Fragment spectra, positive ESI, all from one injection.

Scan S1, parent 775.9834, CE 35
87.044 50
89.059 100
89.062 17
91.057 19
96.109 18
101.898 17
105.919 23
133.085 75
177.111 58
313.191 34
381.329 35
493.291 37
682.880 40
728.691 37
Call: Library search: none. No confident formula. The spectrum may be mixed. Retention time: 0.7 min.

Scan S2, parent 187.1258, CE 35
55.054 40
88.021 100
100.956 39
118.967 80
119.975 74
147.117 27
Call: The ion is C9H19N2S+. This scan alone may not settle the call. Much of the strong signal is not assigned to this ion. The spectrum may be mixed. Retention time: 0.7 min.

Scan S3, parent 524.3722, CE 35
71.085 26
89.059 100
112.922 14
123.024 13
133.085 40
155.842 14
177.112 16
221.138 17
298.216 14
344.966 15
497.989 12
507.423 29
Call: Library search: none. No confident formula. The spectrum may be mixed. Retention time: 0.8 min.

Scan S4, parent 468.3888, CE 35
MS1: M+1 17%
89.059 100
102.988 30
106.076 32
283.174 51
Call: Likely formula C24H50O7 ([M+NH4]+, ion C24H54NO7+). This scan alone may not settle the call. Retention time: 0.8 min.
Possible structures for C24H50O7 [M+NH4]+ (probability): Hexaethylene glycol monododecyl ether, CCCCCCCCCCCCOCCOCCOCCOCCOCCOCCO (0.10); CCCCCCCCCCC(C)OCCOCCOCCOCCOCCOCCO (in silico) (0.07); CC(C)CC(C)CC(CC(C)C)OCCOCCOCCOCCOCCOCCO (0.03); not listed (0.80)
Peak formulas, by exact mass: 283.174 C12H27O7+

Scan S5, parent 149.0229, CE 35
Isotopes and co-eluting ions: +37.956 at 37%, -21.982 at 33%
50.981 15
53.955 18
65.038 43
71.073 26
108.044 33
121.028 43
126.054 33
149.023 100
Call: The ion is C8H5O3+. May be an in-source fragment. Retention time: 0.7 min.

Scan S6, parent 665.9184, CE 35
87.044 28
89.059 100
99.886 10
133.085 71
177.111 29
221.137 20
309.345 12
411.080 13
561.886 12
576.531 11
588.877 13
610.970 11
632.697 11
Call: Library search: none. No confident formula. The spectrum may be mixed. Retention time: 0.8 min.

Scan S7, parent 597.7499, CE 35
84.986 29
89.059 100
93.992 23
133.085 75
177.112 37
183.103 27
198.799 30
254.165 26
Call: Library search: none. No confident formula. The spectrum may be mixed. Retention time: 0.8 min.

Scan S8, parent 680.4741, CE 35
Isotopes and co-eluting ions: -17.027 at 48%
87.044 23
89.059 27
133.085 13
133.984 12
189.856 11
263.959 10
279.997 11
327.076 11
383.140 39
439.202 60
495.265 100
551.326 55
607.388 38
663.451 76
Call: Tentative composition C42H67NO4P+. Retention time: 0.8 min.

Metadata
Source: Homo sapiens
MS platform: Obitrap ID-X Tribrid
Study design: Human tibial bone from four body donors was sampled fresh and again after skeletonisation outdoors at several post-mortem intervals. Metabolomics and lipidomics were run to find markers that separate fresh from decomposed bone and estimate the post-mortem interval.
Material: tibial bone
Decomposition stage: Fresh
Clinical group: deceased body donor
Method: HILIC, positive ESI, metabolomics
Time: 2-10 days (fresh, pre-placement)
Title: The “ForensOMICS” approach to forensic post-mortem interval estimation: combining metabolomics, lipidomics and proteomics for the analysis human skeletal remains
